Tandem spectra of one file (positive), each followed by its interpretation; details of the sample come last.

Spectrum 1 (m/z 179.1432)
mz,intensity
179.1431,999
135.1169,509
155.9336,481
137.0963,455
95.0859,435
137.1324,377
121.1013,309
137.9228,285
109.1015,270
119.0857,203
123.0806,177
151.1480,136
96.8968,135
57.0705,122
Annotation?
C12H19O+; most likely C12H18O as [M+H]+. No structure assigned. Elutes at 9.3 min.
Annotated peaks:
- m/z 179.1431 C12H19O+ (precursor)
- m/z 151.1480 C11H19+
- m/z 137.1324 C10H17+
- m/z 137.0963 C9H13O+
- m/z 135.1169 C10H15+
- m/z 123.0806 C8H11O+
- m/z 121.1013 C9H13+
- m/z 119.0857 C9H11+
- m/z 109.1015 C8H13+
- m/z 95.0859 C7H11+
- m/z 57.0705 C4H9+

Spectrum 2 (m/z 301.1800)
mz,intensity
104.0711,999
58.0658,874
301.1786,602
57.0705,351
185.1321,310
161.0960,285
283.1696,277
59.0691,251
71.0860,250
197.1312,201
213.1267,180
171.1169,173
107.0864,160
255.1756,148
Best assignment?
Ion formula C19H25O3+; adduct and structure open. Elutes at 9.3 min.

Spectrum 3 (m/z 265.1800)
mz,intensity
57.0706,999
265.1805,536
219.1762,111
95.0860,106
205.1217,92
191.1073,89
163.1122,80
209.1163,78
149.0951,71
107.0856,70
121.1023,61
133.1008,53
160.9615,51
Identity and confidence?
C16H25O3+; most likely C16H24O3 as [M+H]+. No structure assigned. Elutes at 9.3 min.
Ranked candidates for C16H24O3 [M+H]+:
- 2-(3,5-ditert-butyl-4-hydroxyphenyl)acetic acid, CC(C)(C)c1cc(CC(=O)O)cc(C(C)(C)C)c1O: 0.13
- 1-(3,5-ditert-butyl-4-hydroxyphenyl)-2-hydroxyethanone, CC(C)(C)c1cc(C(=O)CO)cc(C(C)(C)C)c1O (in silico): 0.03
- something else: 0.84
Annotated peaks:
- m/z 265.1805 C16H25O3+ (precursor)
- m/z 191.1073 C12H15O2+
- m/z 163.1122 C11H15O+
- m/z 133.1008 C10H13+
- m/z 121.1023 C9H13+
- m/z 107.0856 C8H11+
- m/z 95.0860 C7H11+
- m/z 57.0706 C4H9+

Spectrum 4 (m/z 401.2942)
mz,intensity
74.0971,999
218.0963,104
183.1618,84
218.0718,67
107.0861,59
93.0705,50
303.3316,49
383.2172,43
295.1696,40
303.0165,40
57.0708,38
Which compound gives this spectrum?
Small ions: 107.0861 C8H11+, 93.0705 C7H9+, 74.0971 C4H12N+. Elutes at 9.3 min.

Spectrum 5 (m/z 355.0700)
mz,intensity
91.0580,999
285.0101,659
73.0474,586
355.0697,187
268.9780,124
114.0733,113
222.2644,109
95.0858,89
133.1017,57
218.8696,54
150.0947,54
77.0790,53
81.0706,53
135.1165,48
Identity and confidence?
Likely siloxane background ion. Elutes at 9.4 min.

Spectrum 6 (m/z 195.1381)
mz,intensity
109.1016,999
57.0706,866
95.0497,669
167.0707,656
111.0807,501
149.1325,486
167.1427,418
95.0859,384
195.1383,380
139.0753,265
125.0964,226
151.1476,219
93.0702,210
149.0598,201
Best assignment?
C12H19O2+; most likely C12H18O2 as [M+H]+. No structure assigned. Elutes at 9.4 min.
Annotated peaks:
- m/z 195.1383 C12H19O2+ (precursor)
- m/z 167.1427 C11H19O+
- m/z 151.1476 C11H19+
- m/z 149.1325 C11H17+
- m/z 139.0753 C8H11O2+
- m/z 125.0964 C8H13O+
- m/z 111.0807 C7H11O+
- m/z 109.1016 C8H13+
- m/z 95.0859 C7H11+
- m/z 95.0497 C6H7O+
- m/z 93.0702 C7H9+
- m/z 57.0706 C4H9+

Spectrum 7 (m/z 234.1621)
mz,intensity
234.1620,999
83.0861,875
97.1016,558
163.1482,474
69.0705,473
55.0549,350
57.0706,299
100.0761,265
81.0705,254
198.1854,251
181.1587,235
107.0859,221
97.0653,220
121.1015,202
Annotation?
Tentative composition C12H25ClNO+. Elutes at 9.4 min.
Ranked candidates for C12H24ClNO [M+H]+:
- 12-chlorododecanamide, NC(=O)CCCCCCCCCCCCl: 0.37
- something else: 0.63
Annotated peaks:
- m/z 234.1620 C12H25ClNO+ (precursor)
- m/z 198.1854 C12H24NO+
- m/z 121.1015 C9H13+
- m/z 107.0859 C8H11+
- m/z 100.0761 C5H10NO+
- m/z 97.1016 C7H13+
- m/z 97.0653 C6H9O+
- m/z 83.0861 C6H11+
- m/z 81.0705 C6H9+
- m/z 69.0705 C5H9+
- m/z 57.0706 C4H9+
- m/z 55.0549 C4H7+

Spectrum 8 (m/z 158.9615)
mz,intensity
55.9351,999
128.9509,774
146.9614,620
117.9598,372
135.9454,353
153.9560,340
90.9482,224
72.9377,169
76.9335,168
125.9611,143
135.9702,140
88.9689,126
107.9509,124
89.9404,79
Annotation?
Likely inorganic or metal-containing ion. Elutes at 9.4 min.

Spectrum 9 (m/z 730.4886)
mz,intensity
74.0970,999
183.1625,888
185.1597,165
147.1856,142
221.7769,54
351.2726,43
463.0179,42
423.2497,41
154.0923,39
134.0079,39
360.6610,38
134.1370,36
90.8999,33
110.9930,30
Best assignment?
Formula candidates: C42H68NO9+ (45% of fragment height). Small ions: 74.0970 C4H12N+. Elutes at 9.4 min.

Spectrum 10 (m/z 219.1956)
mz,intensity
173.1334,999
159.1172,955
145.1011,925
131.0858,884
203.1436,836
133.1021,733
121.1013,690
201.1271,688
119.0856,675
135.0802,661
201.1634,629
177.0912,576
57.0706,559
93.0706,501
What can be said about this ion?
C12H27O3+; most likely C12H26O3 as [M+H]+. No structure assigned. Elutes at 9.4 min.

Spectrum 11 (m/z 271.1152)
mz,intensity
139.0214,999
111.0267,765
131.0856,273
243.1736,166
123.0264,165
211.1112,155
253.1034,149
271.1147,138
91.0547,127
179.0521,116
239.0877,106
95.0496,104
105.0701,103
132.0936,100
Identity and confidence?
C17H19OS+; most likely C17H18OS as [M+H]+. No structure assigned. Elutes at 9.5 min.
Annotated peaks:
- m/z 271.1147 C17H19OS+ (precursor)
- m/z 179.0521 C10H11OS+
- m/z 139.0214 C7H7OS+
- m/z 132.0936 C10H12+•
- m/z 131.0856 C10H11+
- m/z 123.0264 C7H7S+
- m/z 111.0267 C6H7S+
- m/z 105.0701 C8H9+
- m/z 95.0496 C6H7O+
- m/z 91.0547 C7H7+

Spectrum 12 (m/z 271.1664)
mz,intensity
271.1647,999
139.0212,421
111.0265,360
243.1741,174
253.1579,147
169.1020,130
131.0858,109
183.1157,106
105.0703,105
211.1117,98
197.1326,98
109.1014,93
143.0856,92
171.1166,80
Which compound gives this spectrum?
Small ions: 131.0858 C10H11+, 109.1014 C8H13+, 105.0703 C8H9+. Elutes at 9.5 min.

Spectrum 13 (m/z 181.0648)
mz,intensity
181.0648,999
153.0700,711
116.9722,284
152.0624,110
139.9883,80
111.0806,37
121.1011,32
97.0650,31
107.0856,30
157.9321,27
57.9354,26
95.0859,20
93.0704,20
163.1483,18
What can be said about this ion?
Ion formula C13H9O+; adduct and structure open. A better scan would help confirm this. Elutes at 9.5 min.
Ranked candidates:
- Fluorenone, O=C1c2ccccc2-c2ccccc21 as [M+H]+: 0.22
- 2-phenylbenzoic acid, O=C(O)c1ccccc1-c1ccccc1 as [M+H-H2O]+: 0.03
- something else: 0.75
Annotated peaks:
- m/z 181.0648 C13H9O+ (precursor)
- m/z 153.0700 C12H9+
- m/z 152.0624 C12H8+•

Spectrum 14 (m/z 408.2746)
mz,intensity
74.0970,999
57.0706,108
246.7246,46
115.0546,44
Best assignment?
Tentative composition C23H38NO5+. Elutes at 9.5 min.
Annotated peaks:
- m/z 115.0546 C9H7+
- m/z 74.0970 C4H12N+
- m/z 57.0706 C4H9+

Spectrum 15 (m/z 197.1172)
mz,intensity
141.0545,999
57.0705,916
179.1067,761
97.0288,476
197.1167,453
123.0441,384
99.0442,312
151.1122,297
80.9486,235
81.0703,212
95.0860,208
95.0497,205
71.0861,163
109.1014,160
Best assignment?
C11H17O3+; most likely C11H16O3 as [M+H]+. No structure assigned. Elutes at 9.5 min.
Annotated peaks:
- m/z 197.1167 C11H17O3+ (precursor)
- m/z 179.1067 C11H15O2+
- m/z 151.1122 C10H15O+
- m/z 141.0545 C7H9O3+
- m/z 123.0441 C7H7O2+
- m/z 109.1014 C8H13+
- m/z 99.0442 C5H7O2+
- m/z 97.0288 C5H5O2+
- m/z 95.0860 C7H11+
- m/z 95.0497 C6H7O+
- m/z 81.0703 C6H9+
- m/z 71.0861 C5H11+
- m/z 57.0705 C4H9+

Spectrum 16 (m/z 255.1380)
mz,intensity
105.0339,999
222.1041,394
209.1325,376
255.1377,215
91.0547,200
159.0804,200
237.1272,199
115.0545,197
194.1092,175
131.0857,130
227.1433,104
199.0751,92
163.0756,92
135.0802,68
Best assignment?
C17H19O2+; most likely C17H18O2 as [M+H]+. No structure assigned. Elutes at 9.5 min.
Annotated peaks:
- m/z 255.1377 C17H19O2+ (precursor)
- m/z 237.1272 C17H17O+
- m/z 227.1433 C16H19O+
- m/z 222.1041 C16H14O+•
- m/z 209.1325 C16H17+
- m/z 199.0751 C13H11O2+
- m/z 194.1092 C15H14+•
- m/z 163.0756 C10H11O2+
- m/z 159.0804 C11H11O+
- m/z 135.0802 C9H11O+
- m/z 131.0857 C10H11+
- m/z 115.0545 C9H7+
- m/z 105.0339 C7H5O+
- m/z 91.0547 C7H7+

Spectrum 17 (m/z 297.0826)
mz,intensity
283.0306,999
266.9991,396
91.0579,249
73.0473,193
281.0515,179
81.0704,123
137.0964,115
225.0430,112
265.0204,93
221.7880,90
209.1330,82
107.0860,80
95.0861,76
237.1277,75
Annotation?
Small ions: 95.0861 C7H11+, 81.0704 C6H9+. Elutes at 9.5 min.

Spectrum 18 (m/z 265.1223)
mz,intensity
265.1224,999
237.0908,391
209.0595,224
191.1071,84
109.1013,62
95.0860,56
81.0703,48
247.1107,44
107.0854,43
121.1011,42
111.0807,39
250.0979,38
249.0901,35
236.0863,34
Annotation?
C18H17O2+; most likely C18H16O2 as [M+H]+. No structure assigned. Elutes at 9.5 min.
Ranked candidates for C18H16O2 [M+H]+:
- 1,2-diethylanthracene-9,10-dione, CCc1ccc2c(c1CC)C(=O)c1ccccc1C2=O: 0.06
- 1,3-diethylanthracene-9,10-dione, CCc1cc(CC)c2c(c1)C(=O)c1ccccc1C2=O: 0.04
- 2,3-diethylanthracene-9,10-dione, CCc1cc2c(cc1CC)C(=O)c1ccccc1C2=O: 0.04
- something else: 0.86
Annotated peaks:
- m/z 265.1224 C18H17O2+ (precursor)
- m/z 237.0908 C16H13O2+
- m/z 209.0595 C14H9O2+
- m/z 111.0807 C7H11O+
- m/z 107.0854 C8H11+
- m/z 95.0860 C7H11+
- m/z 81.0703 C6H9+

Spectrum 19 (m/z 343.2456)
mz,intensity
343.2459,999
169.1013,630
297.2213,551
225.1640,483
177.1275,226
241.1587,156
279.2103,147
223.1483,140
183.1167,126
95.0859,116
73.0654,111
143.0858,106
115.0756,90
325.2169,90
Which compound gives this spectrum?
Ion formula C17H36NaO5+; adduct and structure open. This ion alone may not settle the call. Elutes at 9.6 min.

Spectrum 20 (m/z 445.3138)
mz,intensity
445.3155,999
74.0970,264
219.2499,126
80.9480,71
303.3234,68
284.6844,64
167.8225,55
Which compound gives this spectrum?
Ion formula C22H46NaO7+; adduct and structure open. This ion alone may not settle the call. Elutes at 9.6 min.

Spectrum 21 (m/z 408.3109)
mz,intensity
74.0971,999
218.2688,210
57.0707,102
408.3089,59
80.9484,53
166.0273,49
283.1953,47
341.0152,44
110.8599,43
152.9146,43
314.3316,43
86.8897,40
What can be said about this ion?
Ion formula C24H42NO4+; adduct and structure open. A better scan would help confirm this. Elutes at 9.6 min.
Annotated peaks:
- m/z 408.3089 C24H42NO4+ (precursor)
- m/z 74.0971 C4H12N+
- m/z 57.0707 C4H9+

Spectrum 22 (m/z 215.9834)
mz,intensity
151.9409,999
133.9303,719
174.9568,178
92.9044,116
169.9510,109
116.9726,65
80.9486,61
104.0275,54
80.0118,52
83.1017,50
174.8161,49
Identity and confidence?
Likely inorganic or metal-containing ion. Elutes at 9.6 min.

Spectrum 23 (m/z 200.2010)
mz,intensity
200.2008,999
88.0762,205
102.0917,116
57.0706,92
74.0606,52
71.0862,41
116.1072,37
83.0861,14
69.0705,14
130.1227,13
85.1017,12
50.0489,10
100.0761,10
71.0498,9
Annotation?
Likely Dodecanamide, CCCCCCCCCCCC(N)=O or a close isomer (C12H25NO, [M+H]+). Class: Fatty Acyls. Elutes at 9.7 min.
Ranked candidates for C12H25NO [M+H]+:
- Dodecanamide, CCCCCCCCCCCC(N)=O: 0.76
- something else: 0.24
Annotated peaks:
- m/z 200.2008 C12H26NO+ (precursor)
- m/z 130.1227 C7H16NO+
- m/z 116.1072 C6H14NO+
- m/z 102.0917 C5H12NO+
- m/z 100.0761 C5H10NO+
- m/z 88.0762 C4H10NO+
- m/z 85.1017 C6H13+
- m/z 83.0861 C6H11+
- m/z 74.0606 C3H8NO+
- m/z 71.0862 C5H11+
- m/z 71.0498 C4H7O+
- m/z 69.0705 C5H9+
- m/z 57.0706 C4H9+

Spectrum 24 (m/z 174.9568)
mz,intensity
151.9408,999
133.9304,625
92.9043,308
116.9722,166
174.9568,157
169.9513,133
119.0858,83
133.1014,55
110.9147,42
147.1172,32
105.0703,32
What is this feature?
Likely inorganic or metal-containing ion. Elutes at 9.7 min.

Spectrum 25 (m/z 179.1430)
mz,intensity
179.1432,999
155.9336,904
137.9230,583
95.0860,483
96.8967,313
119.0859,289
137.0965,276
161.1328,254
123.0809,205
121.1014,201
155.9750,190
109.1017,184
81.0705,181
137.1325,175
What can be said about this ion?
C12H19O+; most likely C12H18O as [M+H]+. No structure assigned. Elutes at 9.7 min.
Annotated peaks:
- m/z 179.1432 C12H19O+ (precursor)
- m/z 161.1328 C12H17+
- m/z 137.1325 C10H17+
- m/z 137.0965 C9H13O+
- m/z 123.0809 C8H11O+
- m/z 121.1014 C9H13+
- m/z 119.0859 C9H11+
- m/z 109.1017 C8H13+
- m/z 95.0860 C7H11+
- m/z 81.0705 C6H9+

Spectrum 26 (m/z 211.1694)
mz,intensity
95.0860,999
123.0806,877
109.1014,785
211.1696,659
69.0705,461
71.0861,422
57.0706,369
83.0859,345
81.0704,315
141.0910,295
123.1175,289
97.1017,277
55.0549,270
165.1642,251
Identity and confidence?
C13H23O2+; most likely C13H22O2 as [M+H]+. No structure assigned. Elutes at 9.7 min.
Annotated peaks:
- m/z 211.1696 C13H23O2+ (precursor)
- m/z 165.1642 C12H21+
- m/z 141.0910 C8H13O2+
- m/z 123.1175 C9H15+
- m/z 123.0806 C8H11O+
- m/z 109.1014 C8H13+
- m/z 97.1017 C7H13+
- m/z 95.0860 C7H11+
- m/z 83.0859 C6H11+
- m/z 81.0704 C6H9+
- m/z 71.0861 C5H11+
- m/z 69.0705 C5H9+
- m/z 57.0706 C4H9+
- m/z 55.0549 C4H7+

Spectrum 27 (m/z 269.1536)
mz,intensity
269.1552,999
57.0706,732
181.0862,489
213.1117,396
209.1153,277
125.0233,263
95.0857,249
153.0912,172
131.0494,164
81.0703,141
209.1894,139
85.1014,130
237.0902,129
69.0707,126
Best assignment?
Tentative composition C18H21O2+. Elutes at 9.7 min.
Annotated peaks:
- m/z 269.1552 C18H21O2+ (precursor)
- m/z 153.0912 C9H13O2+
- m/z 131.0494 C9H7O+
- m/z 95.0857 C7H11+
- m/z 85.1014 C6H13+
- m/z 81.0703 C6H9+
- m/z 69.0707 C5H9+
- m/z 57.0706 C4H9+

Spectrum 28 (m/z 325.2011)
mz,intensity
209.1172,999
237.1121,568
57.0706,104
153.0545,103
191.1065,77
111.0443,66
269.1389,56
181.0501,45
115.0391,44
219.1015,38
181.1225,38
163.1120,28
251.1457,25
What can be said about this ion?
C18H29O5+; most likely C18H28O5 as [M+H]+. No structure assigned. Elutes at 9.7 min.
Annotated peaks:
- m/z 269.1389 C14H21O5+
- m/z 237.1121 C13H17O4+
- m/z 209.1172 C12H17O3+
- m/z 191.1065 C12H15O2+
- m/z 181.0501 C9H9O4+
- m/z 153.0545 C8H9O3+
- m/z 115.0391 C5H7O3+
- m/z 111.0443 C6H7O2+
- m/z 57.0706 C4H9+

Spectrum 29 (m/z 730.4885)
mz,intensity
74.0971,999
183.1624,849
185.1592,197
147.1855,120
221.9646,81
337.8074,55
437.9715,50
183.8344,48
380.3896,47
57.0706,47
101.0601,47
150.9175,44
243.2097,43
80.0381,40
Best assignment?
Formula candidates: C42H68NO9+ (48% of fragment height). Small ions: 74.0971 C4H12N+. Elutes at 9.8 min.

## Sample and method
Source given for the study: environmental samples
MS platform: Q Exactive HF
Study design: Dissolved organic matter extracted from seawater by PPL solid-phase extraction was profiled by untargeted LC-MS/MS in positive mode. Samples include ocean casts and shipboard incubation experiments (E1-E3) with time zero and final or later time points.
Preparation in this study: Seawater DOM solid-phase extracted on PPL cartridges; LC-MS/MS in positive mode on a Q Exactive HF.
Setting: ocean cast 12
Material: seawater dissolved organic matter
Extract: PPL solid-phase extraction
Method: LC-MS/MS positive mode, Q Exactive HF
Data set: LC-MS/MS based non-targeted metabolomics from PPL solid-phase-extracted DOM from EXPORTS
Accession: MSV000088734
